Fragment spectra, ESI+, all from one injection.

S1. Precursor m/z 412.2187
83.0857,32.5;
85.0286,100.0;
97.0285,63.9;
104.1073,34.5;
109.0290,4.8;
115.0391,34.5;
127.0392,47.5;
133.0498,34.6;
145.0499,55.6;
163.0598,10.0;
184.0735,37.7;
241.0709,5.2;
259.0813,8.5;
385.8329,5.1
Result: Fragments with one fitting formula: 145.0499 C6H9O4+, 133.0498 C5H9O4+, 127.0392 C6H7O3+, 115.0391 C5H7O3+, 104.1073 C5H14NO+, 97.0285 C5H5O2+, 85.0286 C4H5O2+, 83.0857 C6H11+. Formula: undetermined. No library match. Elutes at 2.3 min.

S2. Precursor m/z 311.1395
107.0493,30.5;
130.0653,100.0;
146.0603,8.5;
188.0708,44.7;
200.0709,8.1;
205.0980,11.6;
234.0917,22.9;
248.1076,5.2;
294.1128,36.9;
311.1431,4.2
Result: Tentatively O=C(O)C(Cc1c[nH]c2ccccc12)NCc1ccc(O)cc1 or a related isomer (C18H18N2O3, [M+H]+). (p = 0.52). Elutes at 2.3 min.
Ranked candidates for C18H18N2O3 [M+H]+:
  O=C(O)C(Cc1c[nH]c2ccccc12)NCc1ccc(O)cc1: 0.31
  none of these: 0.69
Fragment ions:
  294.1128: C18H16NO3+ (NH3 lost)
  248.1076: C17H14NO+ (CH5NO2 lost)
  234.0917: C16H12NO+ (C2H7NO2 lost)
  205.0980: C11H13N2O2+
  200.0709: C12H10NO2+
  188.0708: C11H10NO2+
  146.0603: C9H8NO+
  130.0653: C9H8N+
  107.0493: C7H7O+

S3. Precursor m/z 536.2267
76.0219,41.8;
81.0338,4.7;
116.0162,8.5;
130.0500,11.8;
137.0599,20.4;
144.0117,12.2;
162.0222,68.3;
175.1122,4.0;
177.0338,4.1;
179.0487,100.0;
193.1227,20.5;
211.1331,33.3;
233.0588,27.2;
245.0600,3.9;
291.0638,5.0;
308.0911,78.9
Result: Likely formula C22H37N3O10S ([M+H]+, ion C22H38N3O10S+). Class: Carboxylic acids and derivatives. (p = 0.75). Elutes at 2.3 min.
Fragment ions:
  308.0911: C10H18N3O6S+
  233.0588: C8H13N2O4S+
  211.1331: C12H19O3+
  193.1227: C12H17O2+
  175.1122: C12H15O+
  162.0222: C5H8NO3S+
  144.0117: C5H6NO2S+
  137.0599: C8H9O2+
  130.0500: C5H8NO3+
  116.0162: C4H6NOS+
  81.0338: C5H5O+
  76.0219: C2H6NS+

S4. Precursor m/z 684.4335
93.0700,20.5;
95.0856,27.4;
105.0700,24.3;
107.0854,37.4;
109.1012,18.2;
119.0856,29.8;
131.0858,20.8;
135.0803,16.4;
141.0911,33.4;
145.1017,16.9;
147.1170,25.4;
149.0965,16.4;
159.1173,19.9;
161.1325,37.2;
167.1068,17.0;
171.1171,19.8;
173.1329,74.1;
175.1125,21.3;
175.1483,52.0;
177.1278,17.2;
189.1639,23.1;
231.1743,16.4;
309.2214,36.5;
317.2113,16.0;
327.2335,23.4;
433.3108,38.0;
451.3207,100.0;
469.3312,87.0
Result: Likely formula C36H58O11 ([M+NH4]+, ion C36H62NO11+). (p = 0.94). Elutes at 2.6 min.
Fragment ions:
  327.2335: C22H31O2+
  317.2113: C20H29O3+
  309.2214: C22H29O+
  231.1743: C16H23O+
  189.1639: C14H21+
  177.1278: C12H17O+
  175.1483: C13H19+
  175.1125: C12H15O+
  173.1329: C13H17+
  171.1171: C13H15+
  167.1068: C10H15O2+
  161.1325: C12H17+
  159.1173: C12H15+
  149.0965: C10H13O+
  147.1170: C11H15+
  145.1017: C11H13+
  141.0911: C8H13O2+
  135.0803: C9H11O+
  131.0858: C10H11+
  119.0856: C9H11+
  109.1012: C8H13+
  107.0854: C8H11+
  105.0700: C8H9+
  95.0856: C7H11+
  93.0700: C7H9+

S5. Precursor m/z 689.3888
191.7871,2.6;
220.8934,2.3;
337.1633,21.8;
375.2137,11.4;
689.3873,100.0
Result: Likely formula C36H58O11 ([M+Na]+, ion C36H58NaO11+). (p = 0.84). Elutes at 2.7 min.
Fragment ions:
  689.3873: C36H58NaO11+ (precursor)
  375.2137: C20H32NaO5+
  337.1633: C16H26NaO6+

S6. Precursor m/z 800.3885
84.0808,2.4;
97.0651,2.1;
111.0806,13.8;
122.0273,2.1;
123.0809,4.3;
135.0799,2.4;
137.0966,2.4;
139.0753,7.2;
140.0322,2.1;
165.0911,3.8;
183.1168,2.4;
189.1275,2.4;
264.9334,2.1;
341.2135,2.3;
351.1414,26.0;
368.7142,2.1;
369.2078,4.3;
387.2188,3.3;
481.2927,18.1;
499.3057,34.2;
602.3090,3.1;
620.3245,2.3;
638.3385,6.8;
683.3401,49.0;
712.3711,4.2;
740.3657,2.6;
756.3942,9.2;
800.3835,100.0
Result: Fragments with one fitting formula: 123.0809 C8H11O+, 111.0806 C7H11O+, 84.0808 C5H10N+. Formula: undetermined. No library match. Elutes at 2.8 min.

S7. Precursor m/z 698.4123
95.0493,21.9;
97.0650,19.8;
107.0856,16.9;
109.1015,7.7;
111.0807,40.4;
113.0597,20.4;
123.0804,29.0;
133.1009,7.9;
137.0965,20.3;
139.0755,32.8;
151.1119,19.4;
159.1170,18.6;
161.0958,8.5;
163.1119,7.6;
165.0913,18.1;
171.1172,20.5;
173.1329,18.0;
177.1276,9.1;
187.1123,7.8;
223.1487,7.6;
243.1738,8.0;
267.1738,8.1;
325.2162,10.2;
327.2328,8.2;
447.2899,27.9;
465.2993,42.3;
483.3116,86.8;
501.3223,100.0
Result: Tentatively CC(C)(O)C=CC(=O)C(C)(O)C1C(O)CC2(C)C3CC=C4C(CC(OC5OC(CO)C(O)C(O)C5O)C(O)C4(C)C)C3(C)C(=O)CC12C or a related isomer (C36H56O12, [M+NH4]+). Class: Steroids and steroid derivatives. (p = 0.51). Elutes at 2.8 min.
Fragment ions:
  501.3223: C30H45O6+
  327.2328: C22H31O2+
  325.2162: C22H29O2+
  267.1738: C19H23O+
  243.1738: C17H23O+
  223.1487: C17H19+
  187.1123: C13H15O+
  177.1276: C12H17O+
  173.1329: C13H17+
  171.1172: C13H15+
  165.0913: C10H13O2+
  163.1119: C11H15O+
  161.0958: C11H13O+
  159.1170: C12H15+
  151.1119: C10H15O+
  139.0755: C8H11O2+
  137.0965: C9H13O+
  133.1009: C10H13+
  123.0804: C8H11O+
  113.0597: C6H9O2+
  111.0807: C7H11O+
  109.1015: C8H13+
  107.0856: C8H11+
  97.0650: C6H9O+
  95.0493: C6H7O+

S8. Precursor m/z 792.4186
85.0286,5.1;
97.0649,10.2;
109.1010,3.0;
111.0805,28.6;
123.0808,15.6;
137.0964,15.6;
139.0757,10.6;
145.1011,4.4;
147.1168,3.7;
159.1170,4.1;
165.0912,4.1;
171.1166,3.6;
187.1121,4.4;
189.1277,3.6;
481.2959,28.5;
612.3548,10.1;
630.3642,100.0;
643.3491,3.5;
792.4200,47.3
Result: Precursor loses C6H10O5 to 630.3642, C6H12O6 to 612.3548. Fragments with one fitting formula: 139.0757 C8H11O2+, 137.0964 C9H13O+, 123.0808 C8H11O+, 111.0805 C7H11O+, 97.0649 C6H9O+, 85.0286 C4H5O2+. Formula: undetermined. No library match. Elutes at 2.8 min.

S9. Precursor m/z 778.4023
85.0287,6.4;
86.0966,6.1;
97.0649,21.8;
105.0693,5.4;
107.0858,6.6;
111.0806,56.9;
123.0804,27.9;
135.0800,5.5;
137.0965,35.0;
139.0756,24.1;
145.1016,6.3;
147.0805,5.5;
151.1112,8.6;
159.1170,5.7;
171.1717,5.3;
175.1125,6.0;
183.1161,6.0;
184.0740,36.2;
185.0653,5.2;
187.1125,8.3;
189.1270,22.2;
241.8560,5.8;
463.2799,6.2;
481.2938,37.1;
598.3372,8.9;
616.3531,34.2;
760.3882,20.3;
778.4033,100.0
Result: Precursor loses C6H12O6 to 598.3372. Fragments with one fitting formula: 159.1170 C12H15+, 145.1016 C11H13+, 137.0965 C9H13O+, 123.0804 C8H11O+, 111.0806 C7H11O+, 107.0858 C8H11+, 105.0693 C8H9+, 97.0649 C6H9O+, 86.0966 C5H12N+, 85.0287 C4H5O2+. Formula: undetermined. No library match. Elutes at 2.9 min.

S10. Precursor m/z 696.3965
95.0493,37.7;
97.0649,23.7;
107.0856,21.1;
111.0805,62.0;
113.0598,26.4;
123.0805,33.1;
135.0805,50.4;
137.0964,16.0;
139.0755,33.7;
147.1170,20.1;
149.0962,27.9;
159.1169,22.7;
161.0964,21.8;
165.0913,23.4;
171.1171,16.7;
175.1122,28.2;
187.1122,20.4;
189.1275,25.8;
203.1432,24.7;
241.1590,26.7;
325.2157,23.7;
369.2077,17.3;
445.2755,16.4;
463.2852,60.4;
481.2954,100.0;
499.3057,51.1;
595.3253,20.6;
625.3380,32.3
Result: Likely formula C36H54O12 ([M+NH4]+, ion C36H58NO12+). Class: Steroids and steroid derivatives. (p = 0.99). Elutes at 2.9 min.
Ranked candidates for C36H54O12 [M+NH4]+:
  arvenin III, CC(C)(O)C=CC(=O)C(C)(O)C1C(O)CC2(C)C3CC=C4C(CC(OC5OC(CO)C(O)C(O)C5O)C(=O)C4(C)C)C3(C)C(=O)CC12C: 0.12
  none of these: 0.88
Fragment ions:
  625.3380: C36H49O9+ (H9NO3 lost)
  595.3253: C35H47O8+
  499.3057: C30H43O6+
  369.2077: C23H29O4+
  325.2157: C22H29O2+
  241.1590: C17H21O+
  203.1432: C14H19O+
  189.1275: C13H17O+
  187.1122: C13H15O+
  175.1122: C12H15O+
  171.1171: C13H15+
  165.0913: C10H13O2+
  161.0964: C11H13O+
  159.1169: C12H15+
  149.0962: C10H13O+
  147.1170: C11H15+
  139.0755: C8H11O2+
  137.0964: C9H13O+
  135.0805: C9H11O+
  123.0805: C8H11O+
  113.0598: C6H9O2+
  111.0805: C7H11O+
  107.0856: C8H11+
  97.0649: C6H9O+
  95.0493: C6H7O+

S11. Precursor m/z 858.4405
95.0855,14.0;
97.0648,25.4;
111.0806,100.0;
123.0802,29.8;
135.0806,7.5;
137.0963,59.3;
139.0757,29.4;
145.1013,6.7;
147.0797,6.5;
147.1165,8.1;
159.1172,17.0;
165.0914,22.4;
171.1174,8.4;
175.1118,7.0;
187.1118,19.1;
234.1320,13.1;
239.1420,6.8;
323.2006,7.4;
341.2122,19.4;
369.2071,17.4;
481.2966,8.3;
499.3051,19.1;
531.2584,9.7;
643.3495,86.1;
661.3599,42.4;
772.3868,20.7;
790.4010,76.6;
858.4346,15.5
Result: Fragments with one fitting formula: 171.1174 C13H15+, 159.1172 C12H15+, 147.1165 C11H15+, 145.1013 C11H13+, 139.0757 C8H11O2+, 137.0963 C9H13O+, 135.0806 C9H11O+, 111.0806 C7H11O+, 97.0648 C6H9O+, 95.0855 C7H11+. Formula: undetermined. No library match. Elutes at 2.9 min.

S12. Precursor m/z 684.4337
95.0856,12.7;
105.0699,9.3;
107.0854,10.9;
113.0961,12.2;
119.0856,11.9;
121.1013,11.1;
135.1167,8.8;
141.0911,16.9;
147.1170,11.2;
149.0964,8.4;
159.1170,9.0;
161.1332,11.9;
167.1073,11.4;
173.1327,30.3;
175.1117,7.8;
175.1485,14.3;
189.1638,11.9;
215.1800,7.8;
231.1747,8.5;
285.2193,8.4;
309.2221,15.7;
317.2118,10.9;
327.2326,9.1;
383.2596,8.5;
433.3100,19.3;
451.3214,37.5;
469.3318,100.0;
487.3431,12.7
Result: Likely formula C36H58O11 ([M+NH4]+, ion C36H62NO11+). (p = 0.96). Elutes at 2.9 min.
Fragment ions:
  487.3431: C30H47O5+
  327.2326: C22H31O2+
  317.2118: C20H29O3+
  309.2221: C22H29O+
  231.1747: C16H23O+
  215.1800: C16H23+
  189.1638: C14H21+
  175.1485: C13H19+
  175.1117: C12H15O+
  173.1327: C13H17+
  167.1073: C10H15O2+
  161.1332: C12H17+
  159.1170: C12H15+
  149.0964: C10H13O+
  147.1170: C11H15+
  141.0911: C8H13O2+
  135.1167: C10H15+
  121.1013: C9H13+
  119.0856: C9H11+
  113.0961: C7H13O+
  107.0854: C8H11+
  105.0699: C8H9+
  95.0856: C7H11+

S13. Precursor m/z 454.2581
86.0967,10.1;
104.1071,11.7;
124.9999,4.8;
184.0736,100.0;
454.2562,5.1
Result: Ion formula C20H41NO8P+; adduct and structure open. Class: Glycerophospholipids. This scan alone may not settle the call. (p = 0.91). Elutes at 3.0 min.
Fragment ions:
  454.2562: C20H41NO8P+ (precursor)
  184.0736: C5H15NO4P+
  124.9999: C2H6O4P+
  104.1071: C5H14NO+
  86.0967: C5H12N+

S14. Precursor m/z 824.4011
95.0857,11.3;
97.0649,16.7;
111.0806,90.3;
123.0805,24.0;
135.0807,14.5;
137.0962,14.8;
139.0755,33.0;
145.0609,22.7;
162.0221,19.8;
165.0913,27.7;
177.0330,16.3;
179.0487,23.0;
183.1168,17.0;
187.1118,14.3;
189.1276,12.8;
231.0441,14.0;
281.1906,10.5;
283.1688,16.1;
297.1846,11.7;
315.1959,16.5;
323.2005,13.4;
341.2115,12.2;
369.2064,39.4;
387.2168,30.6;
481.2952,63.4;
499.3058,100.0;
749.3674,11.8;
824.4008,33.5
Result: Best ion formula, uncertain: C40H62N3O13S+. (p = 0.52). Elutes at 3.0 min.
Fragment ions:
  824.4008: C40H62N3O13S+ (precursor)
  749.3674: C38H57N2O11S+ (C2H5NO2 lost)
  315.1959: C20H27O3+
  189.1276: C13H17O+
  187.1118: C13H15O+
  183.1168: C14H15+
  165.0913: C10H13O2+
  162.0221: C5H8NO3S+
  145.0609: C5H9N2O3+
  139.0755: C8H11O2+
  137.0962: C9H13O+
  135.0807: C9H11O+
  123.0805: C8H11O+
  111.0806: C7H11O+
  97.0649: C6H9O+
  95.0857: C7H11+

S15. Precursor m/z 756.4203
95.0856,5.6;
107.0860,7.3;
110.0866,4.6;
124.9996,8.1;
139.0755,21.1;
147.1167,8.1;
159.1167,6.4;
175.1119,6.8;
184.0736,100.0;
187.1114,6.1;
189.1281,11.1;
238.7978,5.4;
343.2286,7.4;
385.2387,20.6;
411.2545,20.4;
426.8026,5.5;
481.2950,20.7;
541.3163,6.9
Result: Fragments with one fitting formula: 159.1167 C12H15+, 147.1167 C11H15+, 107.0860 C8H11+, 95.0856 C7H11+. Ranked ion formulas (unconfirmed): C42H59N3NaO8+ (score 0.13, explains 89%). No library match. Elutes at 3.1 min.

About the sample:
Sample origin: Cucumis melo and Bacillus subtilis
Instrument: Q Exactive
Preparation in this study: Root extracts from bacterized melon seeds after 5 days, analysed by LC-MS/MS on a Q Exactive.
Run details: time: 5 days; setting: root position: inicio; material: seed root
Study: Bacterized roots 3
Accession: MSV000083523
